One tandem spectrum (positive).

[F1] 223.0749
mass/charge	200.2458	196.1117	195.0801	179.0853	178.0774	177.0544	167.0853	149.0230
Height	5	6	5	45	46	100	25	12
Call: Tentative composition C15H11O2+. Retention time: 1615 s.
Candidates for C15H10O2 [M+H]+, with the chance of each: 38% 3-Phenylcoumarin, O=c1oc2ccccc2cc1-c1ccccc1; 9% 2-anthroic acid, O=C(O)c1ccc2cc3ccccc3cc2c1; 53% none of these
Peaks: 195.0801 C14H11O+ (loss of CO); 179.0853 C14H11+ (loss of CO2); 178.0774 C14H10+•; 167.0853 C13H11+ (loss of C2O2)

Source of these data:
Species: Streptomyces tendae
Acquired on: LTQ Orbitrap XL
Study design: A Streptomyces tendae isolate with quorum sensing inhibitory activity was characterised by genome mining and LC-HRMS/MS of its crude ethyl acetate extract. The data are used for molecular networking and dereplication of metabolites such as cyclic dipeptides. There is no comparison design.
Preparation in this study: Culture in AM3 medium with 3% sea salt for one week; cell-free supernatant extracted three times with ethyl acetate, dried; LC-HRMS/MS on LTQ Orbitrap XL.
This injection: strain: VITAKN; material: culture supernatant extract; medium: AM3 medium with 3% sea salt; extract: ethyl acetate; genome: PRJNA600621; method: LTQ Orbitrap XL
Dataset: Streptomyces tendae VITAKN with quorum sensing inhibitory activity
Keywords: Streptomyces tendae VITAKN
